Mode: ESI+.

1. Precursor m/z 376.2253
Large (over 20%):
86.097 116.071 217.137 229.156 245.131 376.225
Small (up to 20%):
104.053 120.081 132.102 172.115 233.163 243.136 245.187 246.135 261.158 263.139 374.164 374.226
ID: Best ion formula, uncertain: C20H30N3O4+. A better scan would help confirm this. Estimated probability 0.76. Retention time: 3.0 min.
Structure candidates for C20H29N3O4 [M+H]+, most likely first: Ile-Phe-Pro, CCC(C)C(N)C(=O)NC(Cc1ccccc1)C(=O)N1CCCC1C(=O)O (0.10) | Leu-Phe-Pro, CC(C)CC(N)C(=O)NC(Cc1ccccc1)C(=O)N1CCCC1C(=O)O (0.10) | Phe-Leu-Pro, CC(C)CC(NC(=O)C(N)Cc1ccccc1)C(=O)N1CCCC1C(=O)O (0.07) | Phe-Ile-Pro, CCC(C)C(NC(=O)C(N)Cc1ccccc1)C(=O)N1CCCC1C(=O)O (0.06) | Phe-Pro-Ile, CCC(C)C(NC(=O)C1CCCN1C(=O)C(N)Cc1ccccc1)C(=O)O (0.05) | none of these (0.62)

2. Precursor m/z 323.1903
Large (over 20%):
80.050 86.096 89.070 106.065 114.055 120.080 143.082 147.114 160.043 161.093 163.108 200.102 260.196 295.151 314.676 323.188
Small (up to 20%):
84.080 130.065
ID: Small ions: 89.070 C3H9N2O+, 86.096 C5H12N+, 80.050 C5H6N+. Retention time: 3.1 min.

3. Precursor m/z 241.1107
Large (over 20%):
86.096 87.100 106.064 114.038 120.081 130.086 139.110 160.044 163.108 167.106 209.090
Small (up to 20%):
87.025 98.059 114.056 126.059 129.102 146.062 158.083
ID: Small ions: 120.081 C8H10N+, 86.096 C5H12N+. Retention time: 3.0 min.

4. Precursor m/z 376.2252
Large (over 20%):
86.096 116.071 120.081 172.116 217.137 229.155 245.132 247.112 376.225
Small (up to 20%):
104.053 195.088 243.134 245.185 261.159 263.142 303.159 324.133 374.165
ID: C20H30N3O4+; most likely C20H29N3O4 as [M+H]+. No structure assigned. A better scan would help confirm this. Estimated probability 0.74. Retention time: 3.1 min.
Structure candidates for C20H29N3O4 [M+H]+, most likely first: Ile-Phe-Pro, CCC(C)C(N)C(=O)NC(Cc1ccccc1)C(=O)N1CCCC1C(=O)O (0.10) | Leu-Phe-Pro, CC(C)CC(N)C(=O)NC(Cc1ccccc1)C(=O)N1CCCC1C(=O)O (0.10) | Phe-Leu-Pro, CC(C)CC(NC(=O)C(N)Cc1ccccc1)C(=O)N1CCCC1C(=O)O (0.07) | Phe-Ile-Pro, CCC(C)C(NC(=O)C(N)Cc1ccccc1)C(=O)N1CCCC1C(=O)O (0.06) | Phe-Pro-Ile, CCC(C)C(NC(=O)C1CCCN1C(=O)C(N)Cc1ccccc1)C(=O)O (0.05) | none of these (0.62)

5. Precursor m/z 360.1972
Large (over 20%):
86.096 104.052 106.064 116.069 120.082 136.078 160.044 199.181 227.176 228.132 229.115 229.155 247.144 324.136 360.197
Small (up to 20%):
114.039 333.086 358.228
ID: C16H30N3O4S+; most likely C16H29N3O4S as [M+H]+. No structure assigned. A better scan would help confirm this. Estimated probability 0.88. Retention time: 3.1 min.

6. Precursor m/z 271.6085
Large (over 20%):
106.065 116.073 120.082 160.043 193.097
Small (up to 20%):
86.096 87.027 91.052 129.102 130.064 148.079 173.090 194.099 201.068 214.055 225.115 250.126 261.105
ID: Unknown. Retention time: 3.0 min.

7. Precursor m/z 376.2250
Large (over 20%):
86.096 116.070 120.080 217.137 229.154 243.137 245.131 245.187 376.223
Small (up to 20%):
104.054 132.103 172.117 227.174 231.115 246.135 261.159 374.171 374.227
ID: Best ion formula, uncertain: C20H30N3O4+. A better scan would help confirm this. Estimated probability 0.74. Retention time: 3.0 min.
Structure candidates for C20H29N3O4 [M+H]+, most likely first: Ile-Phe-Pro, CCC(C)C(N)C(=O)NC(Cc1ccccc1)C(=O)N1CCCC1C(=O)O (0.09) | Leu-Phe-Pro, CC(C)CC(N)C(=O)NC(Cc1ccccc1)C(=O)N1CCCC1C(=O)O (0.09) | Phe-Leu-Pro, CC(C)CC(NC(=O)C(N)Cc1ccccc1)C(=O)N1CCCC1C(=O)O (0.06) | Phe-Ile-Pro, CCC(C)C(NC(=O)C(N)Cc1ccccc1)C(=O)N1CCCC1C(=O)O (0.05) | Phe-Pro-Ile, CCC(C)C(NC(=O)C1CCCN1C(=O)C(N)Cc1ccccc1)C(=O)O (0.05) | none of these (0.66)

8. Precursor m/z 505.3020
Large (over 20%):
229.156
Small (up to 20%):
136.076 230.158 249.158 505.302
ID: Tentatively CCC(C)C(NC(=O)C1CCCN1C(=O)C(NC(=O)C(N)Cc1ccc(O)cc1)C(C)CC)C(=O)O or a related isomer (C26H40N4O6, [M+H]+). Estimated probability 0.53. Retention time: 3.0 min.
Structure candidates for C26H40N4O6 [M+H]+, most likely first: CCC(C)C(NC(=O)C1CCCN1C(=O)C(NC(=O)C(N)Cc1ccc(O)cc1)C(C)CC)C(=O)O (0.38) | CCC(C)C(NC(=O)C1CCCN1C(=O)C(CC(C)C)NC(=O)C(N)Cc1ccc(O)cc1)C(=O)O (in silico) (0.03) | CCC(C)C(NC(=O)C(N)Cc1ccc(O)cc1)C(=O)N1CCCC1C(=O)NC(CC(C)C)C(=O)O (in silico) (0.03) | none of these (0.56)

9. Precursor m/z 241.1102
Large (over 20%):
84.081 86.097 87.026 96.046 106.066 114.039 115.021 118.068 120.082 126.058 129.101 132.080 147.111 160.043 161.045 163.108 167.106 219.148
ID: Small ions: 96.046 C5H6NO+, 86.097 C5H12N+, 84.081 C5H10N+. Retention time: 3.1 min.

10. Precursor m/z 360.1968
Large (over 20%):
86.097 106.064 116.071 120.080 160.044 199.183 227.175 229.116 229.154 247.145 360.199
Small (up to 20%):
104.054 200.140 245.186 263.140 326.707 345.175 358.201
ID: Small ions: 116.071 C5H10NO2+, 86.097 C5H12N+. Ranked ion formulas (unconfirmed): C16H30N3O4S+ (score 0.21, explains 79%). Retention time: 3.1 min.

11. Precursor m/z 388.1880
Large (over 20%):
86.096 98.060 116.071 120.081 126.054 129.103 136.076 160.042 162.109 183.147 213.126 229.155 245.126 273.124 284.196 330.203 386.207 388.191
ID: C20H26N3O5+; most likely C20H25N3O5 as [M+H]+. No structure assigned. Likely class: Carboxylic acids and derivatives. A better scan would help confirm this. Estimated probability 0.90. Retention time: 3.1 min.
Structure candidates for C20H25N3O5 [M+H]+, most likely first: O=CN1CCCC1C(=O)NC(Cc1ccccc1)C(=O)N1CCCC1C(=O)O (in silico) (0.18) | none of these (0.82)

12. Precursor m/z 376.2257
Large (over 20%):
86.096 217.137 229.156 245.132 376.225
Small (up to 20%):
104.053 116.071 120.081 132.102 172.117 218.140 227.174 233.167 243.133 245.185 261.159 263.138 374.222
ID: C20H30N3O4+; most likely C20H29N3O4 as [M+H]+. No structure assigned. A better scan would help confirm this. Estimated probability 0.73. Retention time: 3.1 min.
Structure candidates for C20H29N3O4 [M+H]+, most likely first: Ile-Phe-Pro, CCC(C)C(N)C(=O)NC(Cc1ccccc1)C(=O)N1CCCC1C(=O)O (0.10) | Leu-Phe-Pro, CC(C)CC(N)C(=O)NC(Cc1ccccc1)C(=O)N1CCCC1C(=O)O (0.10) | Phe-Leu-Pro, CC(C)CC(NC(=O)C(N)Cc1ccccc1)C(=O)N1CCCC1C(=O)O (0.07) | Phe-Ile-Pro, CCC(C)C(NC(=O)C(N)Cc1ccccc1)C(=O)N1CCCC1C(=O)O (0.06) | Phe-Pro-Ile, CCC(C)C(NC(=O)C1CCCN1C(=O)C(N)Cc1ccccc1)C(=O)O (0.05) | none of these (0.62)

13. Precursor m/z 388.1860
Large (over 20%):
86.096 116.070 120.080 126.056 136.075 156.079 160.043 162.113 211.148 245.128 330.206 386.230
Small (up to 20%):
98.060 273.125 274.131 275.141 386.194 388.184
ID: C20H26N3O5+; most likely C20H25N3O5 as [M+H]+. No structure assigned. Likely class: Carboxylic acids and derivatives. A better scan would help confirm this. Estimated probability 0.91. Retention time: 3.1 min.
Structure candidates for C20H25N3O5 [M+H]+, most likely first: O=CN1CCCC1C(=O)NC(Cc1ccccc1)C(=O)N1CCCC1C(=O)O (in silico) (0.18) | none of these (0.82)

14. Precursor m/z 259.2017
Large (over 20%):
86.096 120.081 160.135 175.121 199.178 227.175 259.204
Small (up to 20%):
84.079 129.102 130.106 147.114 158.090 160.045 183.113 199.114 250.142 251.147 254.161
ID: Precursor loses CH4O to 227.175. C13H27N2O3+; most likely C13H26N2O3 as [M+H]+. No structure assigned. A better scan would help confirm this. Estimated probability 0.86. Retention time: 3.2 min.

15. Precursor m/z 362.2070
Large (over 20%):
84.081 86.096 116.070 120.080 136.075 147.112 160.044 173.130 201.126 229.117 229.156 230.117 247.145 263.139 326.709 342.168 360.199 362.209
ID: C19H28N3O4+; most likely C19H27N3O4 as [M+H]+. No structure assigned. A better scan would help confirm this. Estimated probability 0.91. Retention time: 3.1 min.

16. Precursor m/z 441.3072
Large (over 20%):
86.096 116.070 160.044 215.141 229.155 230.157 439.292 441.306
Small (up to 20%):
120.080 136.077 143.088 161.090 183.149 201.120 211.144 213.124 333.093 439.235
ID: C22H41N4O5+; most likely C22H40N4O5 as [M+H]+. No structure assigned. Estimated probability 0.84. Retention time: 3.1 min.

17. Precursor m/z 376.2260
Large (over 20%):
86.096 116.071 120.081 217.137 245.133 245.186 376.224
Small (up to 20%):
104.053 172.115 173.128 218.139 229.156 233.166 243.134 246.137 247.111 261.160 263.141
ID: C20H30N3O4+; most likely C20H29N3O4 as [M+H]+. No structure assigned. A better scan would help confirm this. Estimated probability 0.74. Retention time: 3.1 min.
Structure candidates for C20H29N3O4 [M+H]+, most likely first: Ile-Phe-Pro, CCC(C)C(N)C(=O)NC(Cc1ccccc1)C(=O)N1CCCC1C(=O)O (0.10) | Leu-Phe-Pro, CC(C)CC(N)C(=O)NC(Cc1ccccc1)C(=O)N1CCCC1C(=O)O (0.10) | Phe-Leu-Pro, CC(C)CC(NC(=O)C(N)Cc1ccccc1)C(=O)N1CCCC1C(=O)O (0.07) | Phe-Ile-Pro, CCC(C)C(NC(=O)C(N)Cc1ccccc1)C(=O)N1CCCC1C(=O)O (0.06) | Phe-Pro-Ile, CCC(C)C(NC(=O)C1CCCN1C(=O)C(N)Cc1ccccc1)C(=O)O (0.05) | none of these (0.62)

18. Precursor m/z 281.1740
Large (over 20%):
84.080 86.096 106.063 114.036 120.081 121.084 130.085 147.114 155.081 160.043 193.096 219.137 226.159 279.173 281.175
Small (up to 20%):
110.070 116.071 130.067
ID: Small ions: 116.071 C5H10NO2+, 86.096 C5H12N+, 84.080 C5H10N+. Retention time: 3.1 min.

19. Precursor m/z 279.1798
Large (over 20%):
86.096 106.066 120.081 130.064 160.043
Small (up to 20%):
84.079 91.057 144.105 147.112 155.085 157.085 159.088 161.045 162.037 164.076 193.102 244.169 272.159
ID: Small ions: 106.066 C7H8N+, 86.096 C5H12N+. Retention time: 3.0 min.

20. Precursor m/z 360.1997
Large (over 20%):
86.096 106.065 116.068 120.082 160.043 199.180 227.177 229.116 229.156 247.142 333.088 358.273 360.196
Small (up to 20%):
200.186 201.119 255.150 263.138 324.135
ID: Small ions: 106.065 C7H8N+, 86.096 C5H12N+. Retention time: 3.1 min.

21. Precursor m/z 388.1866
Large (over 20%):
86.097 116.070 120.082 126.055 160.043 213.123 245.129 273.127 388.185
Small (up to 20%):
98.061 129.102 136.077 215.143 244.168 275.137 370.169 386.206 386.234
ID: C20H26N3O5+; most likely C20H25N3O5 as [M+H]+. No structure assigned. Likely class: Carboxylic acids and derivatives. A better scan would help confirm this. Estimated probability 0.92. Retention time: 3.1 min.
Structure candidates for C20H25N3O5 [M+H]+, most likely first: O=CN1CCCC1C(=O)NC(Cc1ccccc1)C(=O)N1CCCC1C(=O)O (in silico) (0.18) | none of these (0.82)

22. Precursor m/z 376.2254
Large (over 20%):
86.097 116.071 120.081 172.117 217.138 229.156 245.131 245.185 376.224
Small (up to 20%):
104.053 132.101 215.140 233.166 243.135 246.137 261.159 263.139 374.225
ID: C20H30N3O4+; most likely C20H29N3O4 as [M+H]+. No structure assigned. A better scan would help confirm this. Estimated probability 0.70. Retention time: 3.0 min.
Structure candidates for C20H29N3O4 [M+H]+, most likely first: Ile-Phe-Pro, CCC(C)C(N)C(=O)NC(Cc1ccccc1)C(=O)N1CCCC1C(=O)O (0.10) | Leu-Phe-Pro, CC(C)CC(N)C(=O)NC(Cc1ccccc1)C(=O)N1CCCC1C(=O)O (0.10) | Phe-Leu-Pro, CC(C)CC(NC(=O)C(N)Cc1ccccc1)C(=O)N1CCCC1C(=O)O (0.07) | Phe-Ile-Pro, CCC(C)C(NC(=O)C(N)Cc1ccccc1)C(=O)N1CCCC1C(=O)O (0.06) | Phe-Pro-Ile, CCC(C)C(NC(=O)C1CCCN1C(=O)C(N)Cc1ccccc1)C(=O)O (0.05) | none of these (0.62)

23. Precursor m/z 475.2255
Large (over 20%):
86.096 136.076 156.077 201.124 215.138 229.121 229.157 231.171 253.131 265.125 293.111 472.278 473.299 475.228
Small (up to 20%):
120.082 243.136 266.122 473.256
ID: Small ions: 86.096 C5H12N+. Retention time: 3.0 min.

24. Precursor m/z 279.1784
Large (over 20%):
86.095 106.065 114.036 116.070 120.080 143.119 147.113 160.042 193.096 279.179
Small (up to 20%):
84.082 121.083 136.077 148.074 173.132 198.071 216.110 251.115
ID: Small ions: 116.070 C5H10NO2+, 86.095 C5H12N+, 84.082 C5H10N+. Retention time: 3.1 min.

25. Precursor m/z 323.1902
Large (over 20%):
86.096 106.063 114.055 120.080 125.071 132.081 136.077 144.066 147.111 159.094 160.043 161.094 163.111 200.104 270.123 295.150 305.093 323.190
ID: Small ions: 147.111 C6H15N2O2+, 114.055 C5H8NO2+, 86.096 C5H12N+. Retention time: 3.0 min.

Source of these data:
Organism: Mus musculus
Instrument: maXis
This injection: treatment: high-fat diet; antibiotics: ampicillin, vancomycin, neomycin, metronidazole; method: reverse phase C18, ESI positive, maXis Impact HD; time: 11 months; genotype: Cd8a knockout; strain: C57Bl/6; material: feces; health: NASH, obesity, HCC,CD8KO, ABX; extract: ethanol-water (9:1)
Title: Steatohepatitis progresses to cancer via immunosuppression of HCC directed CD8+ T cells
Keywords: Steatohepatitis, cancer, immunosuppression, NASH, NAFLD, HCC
